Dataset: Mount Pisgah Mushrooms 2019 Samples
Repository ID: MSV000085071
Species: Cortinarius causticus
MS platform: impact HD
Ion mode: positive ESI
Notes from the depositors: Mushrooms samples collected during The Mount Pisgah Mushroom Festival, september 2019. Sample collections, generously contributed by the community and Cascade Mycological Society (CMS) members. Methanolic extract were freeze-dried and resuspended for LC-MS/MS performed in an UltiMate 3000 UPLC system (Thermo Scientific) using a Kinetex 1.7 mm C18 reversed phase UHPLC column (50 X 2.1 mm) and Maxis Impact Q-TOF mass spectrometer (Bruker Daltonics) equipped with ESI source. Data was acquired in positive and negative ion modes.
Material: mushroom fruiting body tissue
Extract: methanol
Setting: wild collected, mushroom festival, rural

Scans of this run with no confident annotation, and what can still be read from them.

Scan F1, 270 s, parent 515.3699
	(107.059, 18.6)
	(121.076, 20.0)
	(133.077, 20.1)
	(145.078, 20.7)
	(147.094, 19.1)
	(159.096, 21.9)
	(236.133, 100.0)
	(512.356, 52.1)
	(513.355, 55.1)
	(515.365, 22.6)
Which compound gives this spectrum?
By mass alone: 121.076 C7H9N2+.

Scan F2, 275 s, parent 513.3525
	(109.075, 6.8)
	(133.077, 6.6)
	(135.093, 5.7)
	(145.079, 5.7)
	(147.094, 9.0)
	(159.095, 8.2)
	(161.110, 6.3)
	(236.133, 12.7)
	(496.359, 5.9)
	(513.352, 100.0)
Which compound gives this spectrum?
Unassigned.

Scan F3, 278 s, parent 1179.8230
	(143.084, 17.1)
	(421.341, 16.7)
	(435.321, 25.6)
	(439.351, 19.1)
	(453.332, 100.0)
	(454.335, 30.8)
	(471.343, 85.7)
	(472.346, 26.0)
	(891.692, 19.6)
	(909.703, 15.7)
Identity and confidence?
Unassigned.

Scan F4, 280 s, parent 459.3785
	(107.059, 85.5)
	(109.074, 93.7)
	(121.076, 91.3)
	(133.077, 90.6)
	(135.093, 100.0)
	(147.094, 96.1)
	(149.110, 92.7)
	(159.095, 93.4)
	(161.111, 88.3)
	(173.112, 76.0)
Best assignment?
By mass alone: 121.076 C7H9N2+.

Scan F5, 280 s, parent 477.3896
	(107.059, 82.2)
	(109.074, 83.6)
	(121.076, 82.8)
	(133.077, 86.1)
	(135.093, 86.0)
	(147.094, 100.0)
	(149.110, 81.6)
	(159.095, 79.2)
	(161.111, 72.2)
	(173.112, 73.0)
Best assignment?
By mass alone: 121.076 C7H9N2+.

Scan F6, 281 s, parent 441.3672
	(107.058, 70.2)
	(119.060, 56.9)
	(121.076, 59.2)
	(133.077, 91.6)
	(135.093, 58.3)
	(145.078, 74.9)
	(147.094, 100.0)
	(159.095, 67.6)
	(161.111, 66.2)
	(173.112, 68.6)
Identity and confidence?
By mass alone: 121.076 C7H9N2+, 119.060 C7H7N2+.

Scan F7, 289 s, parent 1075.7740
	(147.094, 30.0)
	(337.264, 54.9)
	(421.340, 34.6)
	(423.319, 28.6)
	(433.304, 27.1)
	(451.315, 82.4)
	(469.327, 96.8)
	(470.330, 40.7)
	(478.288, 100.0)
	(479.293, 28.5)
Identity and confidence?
Unknown.

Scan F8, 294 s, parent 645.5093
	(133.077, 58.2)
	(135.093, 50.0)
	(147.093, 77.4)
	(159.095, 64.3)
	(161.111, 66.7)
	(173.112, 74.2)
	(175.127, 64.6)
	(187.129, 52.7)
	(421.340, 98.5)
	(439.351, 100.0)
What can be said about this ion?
Unknown.
